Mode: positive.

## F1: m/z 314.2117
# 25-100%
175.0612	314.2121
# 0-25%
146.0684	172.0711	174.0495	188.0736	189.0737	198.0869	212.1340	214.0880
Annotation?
Tentative composition C20H28NO2+. It comes off at 7.3 min.

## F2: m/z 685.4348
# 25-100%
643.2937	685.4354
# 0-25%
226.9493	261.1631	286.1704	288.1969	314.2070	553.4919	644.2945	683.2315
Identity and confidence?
Tentative composition C42H63NaO4P+. This ion alone may not settle the call. It comes off at 6.9 min.

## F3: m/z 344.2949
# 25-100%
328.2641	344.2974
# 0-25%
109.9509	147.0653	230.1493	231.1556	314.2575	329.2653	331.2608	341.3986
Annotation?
Tentative composition C23H38NO+. This scan alone may not settle the call. Estimated probability 0.67. It comes off at 7.2 min.

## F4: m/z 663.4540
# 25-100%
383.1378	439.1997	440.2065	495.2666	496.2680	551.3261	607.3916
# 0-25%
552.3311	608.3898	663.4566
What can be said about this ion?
Losses from the precursor: C4H8 to 607.3916. Likely Tris(2,4-di-tert-butylphenyl)phosphate, CC(C)(C)c1ccc(OP(=O)(Oc2ccc(C(C)(C)C)cc2C(C)(C)C)Oc2ccc(C(C)(C)C)cc2C(C)(C)C)c(C(C)(C)C)c1 (C42H63O4P, [M+H]+). Estimated probability 0.84. It comes off at 7.1 min.
Ranked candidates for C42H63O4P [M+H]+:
Tris(2,4-di-tert-butylphenyl)phosphate, CC(C)(C)c1ccc(OP(=O)(Oc2ccc(C(C)(C)C)cc2C(C)(C)C)Oc2ccc(C(C)(C)C)cc2C(C)(C)C)c(C(C)(C)C)c1: 84%
something else: 16%

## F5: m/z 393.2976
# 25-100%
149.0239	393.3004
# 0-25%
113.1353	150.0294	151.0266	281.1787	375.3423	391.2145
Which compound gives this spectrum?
Ion C22H42NaO4+, likely [M+Na]+ of C22H42O4; structure open. It comes off at 6.8 min.

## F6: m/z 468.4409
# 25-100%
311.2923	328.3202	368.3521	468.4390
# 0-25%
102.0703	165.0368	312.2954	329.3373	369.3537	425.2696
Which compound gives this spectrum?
Tentatively CCCCCCCCCCCCCCCCCC(=O)OCCN1C(C)(C)CC(O)CC1(C)C or a related isomer (C29H57NO3, [M+H]+). This scan alone may not settle the call. Estimated probability 0.63. It comes off at 6.8 min.
Ranked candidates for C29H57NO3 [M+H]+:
CCCCCCCCCCCCCCCCCC(=O)OCCN1C(C)(C)CC(O)CC1(C)C: 63%
something else: 37%

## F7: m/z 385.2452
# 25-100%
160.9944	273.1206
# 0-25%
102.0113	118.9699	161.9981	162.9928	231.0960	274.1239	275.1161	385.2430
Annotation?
Ion C19H37N4S2+, likely [M+H]+ of C19H36N4S2; structure open. Estimated probability 0.83. It comes off at 7.1 min.
Ranked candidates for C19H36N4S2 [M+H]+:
4,6-bis(octylsulfanyl)-1,3,5-triazin-2-amine, CCCCCCCCSc1nc(N)nc(SCCCCCCCC)n1: 23%
6-(dioctylamino)-1H-1,3,5-triazine-2,4-dithione, CCCCCCCCN(CCCCCCCC)c1nc(=S)[nH]c(=S)[nH]1: 9%
CCCCC(CC)CSc1nc(N)nc(SCC(CC)CCCC)n1 (in silico): 7%
6-[bis(2-ethylhexyl)amino]-1H-1,3,5-triazine-2,4-dithione, CCCCC(CC)CN(CC(CC)CCCC)c1nc(=S)[nH]c(=S)[nH]1: 3%
something else: 58%

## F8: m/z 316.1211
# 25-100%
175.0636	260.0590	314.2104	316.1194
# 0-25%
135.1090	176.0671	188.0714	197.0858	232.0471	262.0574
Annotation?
Losses from the precursor: C4H8 to 260.0590. Tentative composition C17H19ClN3O+. Estimated probability 0.89. It comes off at 6.7 min.

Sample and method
Source: Pseudomonas aeruginosa
Instrument: microTOF LC
Strain: PA14
Genotype: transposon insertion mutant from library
Extract: ethyl acetate/methanol
Project: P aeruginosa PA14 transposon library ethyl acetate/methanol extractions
Tags: proteomics
